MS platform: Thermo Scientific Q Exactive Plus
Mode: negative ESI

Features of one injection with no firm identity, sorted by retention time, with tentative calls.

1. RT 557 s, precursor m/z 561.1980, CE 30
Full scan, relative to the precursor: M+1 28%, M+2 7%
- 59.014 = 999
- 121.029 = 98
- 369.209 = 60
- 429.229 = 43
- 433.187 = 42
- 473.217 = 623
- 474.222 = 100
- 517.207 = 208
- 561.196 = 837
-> Ion formula probably C28H33O12-.
Fragment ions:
- m/z 59.014 C2H3O2-
- m/z 121.029 C7H5O2-
- m/z 429.229 C25H33O6-
- m/z 433.187 C23H29O8-
- m/z 473.217 C26H33O8- loss of C2O4
- m/z 517.207 C27H33O10- loss of CO2
- m/z 561.196 C28H33O12- precursor

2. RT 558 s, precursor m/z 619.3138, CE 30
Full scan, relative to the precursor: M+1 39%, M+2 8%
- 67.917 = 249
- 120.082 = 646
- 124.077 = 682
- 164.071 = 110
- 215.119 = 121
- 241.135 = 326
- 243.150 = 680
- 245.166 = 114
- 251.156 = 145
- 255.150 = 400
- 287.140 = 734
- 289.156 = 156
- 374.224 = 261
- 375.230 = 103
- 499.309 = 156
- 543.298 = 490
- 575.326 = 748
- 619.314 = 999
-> No confident formula. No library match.

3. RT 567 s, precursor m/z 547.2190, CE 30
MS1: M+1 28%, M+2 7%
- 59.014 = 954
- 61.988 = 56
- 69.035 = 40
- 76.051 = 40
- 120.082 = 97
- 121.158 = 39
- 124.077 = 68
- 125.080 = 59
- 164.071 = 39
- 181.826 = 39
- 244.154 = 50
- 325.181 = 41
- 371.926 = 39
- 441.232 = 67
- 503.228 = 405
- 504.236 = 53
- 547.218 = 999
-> Ion formula probably C28H35O11-.
Fragment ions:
- m/z 59.014 C2H3O2-
- m/z 69.035 C4H5O-
- m/z 325.181 C21H25O3-
- m/z 503.228 C27H35O9- loss of CO2
- m/z 547.218 C28H35O11- precursor

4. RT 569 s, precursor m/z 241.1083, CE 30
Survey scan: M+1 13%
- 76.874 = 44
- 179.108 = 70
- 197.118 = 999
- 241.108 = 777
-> Precursor loses CO2 to 197.118. Ranked ion formulas (unconfirmed): C12H17O5- (score 0.83, explains 61%). The first would be C12H18O5 as [M-H]-. Assuming C12H17O5-: assigned ions: 197.118 C11H17O3-, 179.108 C11H15O2-. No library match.

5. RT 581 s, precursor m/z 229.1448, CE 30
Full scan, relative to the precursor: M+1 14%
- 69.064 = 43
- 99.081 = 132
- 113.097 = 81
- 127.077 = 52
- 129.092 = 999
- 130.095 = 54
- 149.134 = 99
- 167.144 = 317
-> A weak lead: FA 12:1;O2, C12H22O4, [M-H]-.
Fragment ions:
- m/z 99.081 C6H11O-
- m/z 113.097 C7H13O-
- m/z 127.077 C7H11O2-
- m/z 129.092 C7H13O2-
- m/z 149.134 C11H17- loss of CH4O4
- m/z 167.144 C11H19O- loss of CH2O3

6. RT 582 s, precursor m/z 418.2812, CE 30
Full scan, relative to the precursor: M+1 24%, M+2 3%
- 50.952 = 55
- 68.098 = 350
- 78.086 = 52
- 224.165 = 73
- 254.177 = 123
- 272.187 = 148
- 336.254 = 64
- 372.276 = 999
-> Ion formula probably C21H40NO7-.
Fragment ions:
- m/z 224.165 C13H22NO2-
- m/z 272.187 C14H26NO4-
- m/z 336.254 C20H34NO3- loss of CH6O4
- m/z 372.276 C20H38NO5- loss of CH2O2

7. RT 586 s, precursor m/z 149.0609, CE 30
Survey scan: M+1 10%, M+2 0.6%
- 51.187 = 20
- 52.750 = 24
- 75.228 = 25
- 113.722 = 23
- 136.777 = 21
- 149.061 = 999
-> Composition C9H9O2-; not identified further. This scan alone may not settle the call.

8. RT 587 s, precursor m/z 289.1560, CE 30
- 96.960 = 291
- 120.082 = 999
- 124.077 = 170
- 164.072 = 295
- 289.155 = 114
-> Ion formula probably C16H21N2O3-. The spectrum may be mixed.
Fragment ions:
- m/z 120.082 C8H10N-
- m/z 124.077 C7H10NO-
- m/z 164.072 C9H10NO2-
- m/z 289.155 C16H21N2O3- precursor

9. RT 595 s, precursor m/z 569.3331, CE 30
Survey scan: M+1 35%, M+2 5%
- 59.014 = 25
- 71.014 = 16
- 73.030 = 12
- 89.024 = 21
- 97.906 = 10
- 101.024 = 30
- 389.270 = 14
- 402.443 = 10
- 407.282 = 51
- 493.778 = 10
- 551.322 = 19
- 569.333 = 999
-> Ion C30H49O10-, likely [M-H]- of C30H50O10; structure open.
Possible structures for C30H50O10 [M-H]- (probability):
- CC(CCC(=O)O)C1CCC2C3C(O)CC4CC(OC5OC(CO)C(O)C(O)C5O)CCC4(C)C3CC(O)C12C, p=0.12
- CC(CCC(=O)O)C1CCC2C3C(O)C(O)C4CC(OC5OC(CO)C(O)C(O)C5O)CCC4(C)C3CCC12C, p=0.09
- CC(CCC(=O)O)C1CCC2C3C(O)CC4CC(O)CCC4(C)C3CC(OC3OC(CO)C(O)C(O)C3O)C12C (in silico), p=0.04
- none of these, p=0.75
Fragment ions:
- m/z 59.014 C2H3O2-
- m/z 71.014 C3H3O2-
- m/z 73.030 C3H5O2-
- m/z 89.024 C3H5O3-
- m/z 101.024 C4H5O3-
- m/z 389.270 C24H37O4-
- m/z 551.322 C30H47O9- loss of H2O
- m/z 569.333 C30H49O10- precursor

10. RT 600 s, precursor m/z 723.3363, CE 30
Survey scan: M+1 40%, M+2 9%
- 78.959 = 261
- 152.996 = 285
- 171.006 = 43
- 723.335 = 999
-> Ranked ion formulas (unconfirmed): C33H56O15P- (score 0.83, explains 95%). The first would be C33H57O15P as [M-H]-. Assuming C33H56O15P-: main product ions: 171.006 C3H8O6P-, 152.996 C3H6O5P-, 78.959 O3P-. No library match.

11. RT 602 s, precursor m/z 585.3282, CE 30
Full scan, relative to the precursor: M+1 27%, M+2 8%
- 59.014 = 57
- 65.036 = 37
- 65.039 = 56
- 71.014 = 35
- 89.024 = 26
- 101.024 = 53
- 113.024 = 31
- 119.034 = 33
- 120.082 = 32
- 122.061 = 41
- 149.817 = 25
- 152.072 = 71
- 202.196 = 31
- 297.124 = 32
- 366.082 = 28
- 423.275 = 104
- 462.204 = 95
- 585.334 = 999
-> Precursor loses C6H10O5 to 423.275. No confident formula. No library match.

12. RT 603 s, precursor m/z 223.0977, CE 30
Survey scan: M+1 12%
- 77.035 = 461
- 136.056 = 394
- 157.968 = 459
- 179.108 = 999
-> Ion C12H15O4-, likely [M-H]- of C12H16O4; structure open. Some main peaks are unassigned, so the spectrum may be mixed.

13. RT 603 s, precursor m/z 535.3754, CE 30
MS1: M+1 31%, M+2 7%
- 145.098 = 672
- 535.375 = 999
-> [M-H]- of C30H52N2O6; a weak lead is Lys-CA, CC(CCC(=O)NC(CCCCN)C(=O)O)C1CCC2C3C(O)CC4CC(O)CCC4(C)C3CC(O)C12C or something close to it.
Possible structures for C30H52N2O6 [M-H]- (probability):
- Lys-CA, CC(CCC(=O)NC(CCCCN)C(=O)O)C1CCC2C3C(O)CC4CC(O)CCC4(C)C3CC(O)C12C, p=0.13
- CC(CCC(=O)NCCCCC(N)C(=O)O)C1CCC2C3C(O)CC4CC(O)CCC4(C)C3CC(O)C12C (in silico), p=0.03
- none of these, p=0.84
Fragment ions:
- m/z 145.098 C6H13N2O2-
- m/z 535.375 C30H51N2O6- precursor

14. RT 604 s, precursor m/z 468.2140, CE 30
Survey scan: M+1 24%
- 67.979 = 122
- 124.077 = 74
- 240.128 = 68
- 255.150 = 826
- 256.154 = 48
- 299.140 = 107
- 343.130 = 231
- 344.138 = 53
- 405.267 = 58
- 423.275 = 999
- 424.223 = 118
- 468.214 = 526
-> Ion C25H30N3O6-, likely [M-H]- of C25H31N3O6; structure open.
Fragment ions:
- m/z 124.077 C7H10NO-
- m/z 255.150 C16H19N2O-
- m/z 299.140 C17H19N2O3-
- m/z 343.130 C18H19N2O5-
- m/z 424.223 C24H30N3O4- loss of CO2
- m/z 468.214 C25H30N3O6- precursor

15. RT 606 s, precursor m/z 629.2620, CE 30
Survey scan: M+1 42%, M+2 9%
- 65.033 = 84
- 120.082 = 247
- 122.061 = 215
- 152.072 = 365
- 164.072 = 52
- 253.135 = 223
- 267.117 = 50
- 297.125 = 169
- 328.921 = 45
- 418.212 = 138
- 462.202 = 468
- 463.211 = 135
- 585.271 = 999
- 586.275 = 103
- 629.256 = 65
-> Precursor loses CO2 to 585.271. No confident formula. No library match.

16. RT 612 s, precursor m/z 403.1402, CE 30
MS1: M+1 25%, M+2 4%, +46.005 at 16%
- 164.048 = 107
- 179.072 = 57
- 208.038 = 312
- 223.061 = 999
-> Ion formula probably C21H23O8-.
Fragment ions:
- m/z 164.048 C9H8O3-•
- m/z 179.072 C10H11O3-
- m/z 208.038 C10H8O5-•
- m/z 223.061 C11H11O5-

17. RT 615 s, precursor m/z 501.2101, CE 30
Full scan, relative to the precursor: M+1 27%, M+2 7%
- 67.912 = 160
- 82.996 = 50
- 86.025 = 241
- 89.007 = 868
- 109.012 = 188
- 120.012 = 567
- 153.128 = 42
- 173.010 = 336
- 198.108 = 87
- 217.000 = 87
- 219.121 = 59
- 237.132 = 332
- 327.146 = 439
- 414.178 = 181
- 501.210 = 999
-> Ranked ion formulas (unconfirmed): C23H37N2O6S2- (score 0.31, explains 90%). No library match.

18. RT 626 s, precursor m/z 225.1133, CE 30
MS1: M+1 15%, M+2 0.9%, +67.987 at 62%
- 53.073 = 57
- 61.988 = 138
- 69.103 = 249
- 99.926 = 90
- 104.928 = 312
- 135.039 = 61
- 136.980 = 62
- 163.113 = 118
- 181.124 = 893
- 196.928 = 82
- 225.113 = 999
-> Composition C12H17O4-; not identified further. This scan alone may not settle the call.
Fragment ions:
- m/z 163.113 C11H15O- loss of CH2O3
- m/z 181.124 C11H17O2- loss of CO2
- m/z 225.113 C12H17O4- precursor

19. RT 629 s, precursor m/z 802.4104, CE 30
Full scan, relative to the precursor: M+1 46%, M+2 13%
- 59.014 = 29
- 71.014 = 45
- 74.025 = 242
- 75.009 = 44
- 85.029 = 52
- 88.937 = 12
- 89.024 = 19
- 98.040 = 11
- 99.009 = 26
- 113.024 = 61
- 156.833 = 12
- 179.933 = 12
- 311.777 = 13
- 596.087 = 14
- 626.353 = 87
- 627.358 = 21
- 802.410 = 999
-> No confident formula. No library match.

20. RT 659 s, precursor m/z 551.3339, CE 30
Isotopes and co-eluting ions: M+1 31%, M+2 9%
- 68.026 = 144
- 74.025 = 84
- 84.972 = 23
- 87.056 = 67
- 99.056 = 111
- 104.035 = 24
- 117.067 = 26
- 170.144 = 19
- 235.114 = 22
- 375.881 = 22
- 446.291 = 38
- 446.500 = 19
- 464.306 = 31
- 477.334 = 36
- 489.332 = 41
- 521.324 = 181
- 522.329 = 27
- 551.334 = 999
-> Ion formula probably C29H47N2O8-.
Fragment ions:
- m/z 74.025 C2H4NO2-
- m/z 87.056 C3H7N2O-
- m/z 99.056 C4H7N2O-
- m/z 104.035 C3H6NO3-
- m/z 117.067 C4H9N2O2-
- m/z 235.114 C17H15O-
- m/z 446.291 C26H40NO5-
- m/z 477.334 C27H45N2O5- loss of C2H2O3
- m/z 489.332 C28H45N2O5- loss of CH2O3
- m/z 521.324 C28H45N2O7- loss of CH2O
- m/z 551.334 C29H47N2O8- precursor

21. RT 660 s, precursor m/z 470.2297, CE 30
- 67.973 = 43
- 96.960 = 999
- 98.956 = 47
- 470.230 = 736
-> Ion formula probably C24H37O7S-. What was isolated is the M+1 isotope of that ion.

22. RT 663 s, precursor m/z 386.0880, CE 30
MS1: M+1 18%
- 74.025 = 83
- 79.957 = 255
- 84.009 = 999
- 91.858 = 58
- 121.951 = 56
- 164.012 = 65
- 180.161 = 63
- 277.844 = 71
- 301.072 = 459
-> Ranked ion formulas (unconfirmed): C19H16NO8- (score 0.90, explains 60%). The first would be C19H17NO8 as [M-H]-. Assuming C19H16NO8-: fragments: 301.072 C16H13O6-, 84.009 C3H2NO2-, 74.025 C2H4NO2-. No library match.

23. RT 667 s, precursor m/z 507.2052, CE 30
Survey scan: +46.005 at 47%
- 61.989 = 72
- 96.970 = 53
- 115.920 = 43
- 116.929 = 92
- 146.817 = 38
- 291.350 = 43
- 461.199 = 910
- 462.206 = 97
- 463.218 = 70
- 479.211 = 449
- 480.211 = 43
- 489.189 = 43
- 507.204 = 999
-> Precursor loses CO to 479.211, CH2O2 to 461.199. Ranked ion formulas (unconfirmed): C29H32ClN2O4- (score 0.20, explains 50%). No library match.

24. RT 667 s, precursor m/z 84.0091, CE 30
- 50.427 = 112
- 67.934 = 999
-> Ion formula probably C3H2NO2-. This scan alone may not settle the call. Some main peaks are unassigned, so the spectrum may be mixed.

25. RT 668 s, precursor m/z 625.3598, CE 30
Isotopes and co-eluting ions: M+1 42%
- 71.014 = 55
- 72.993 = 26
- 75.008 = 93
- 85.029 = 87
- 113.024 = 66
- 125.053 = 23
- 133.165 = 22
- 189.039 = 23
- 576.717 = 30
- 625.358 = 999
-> No confident formula. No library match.
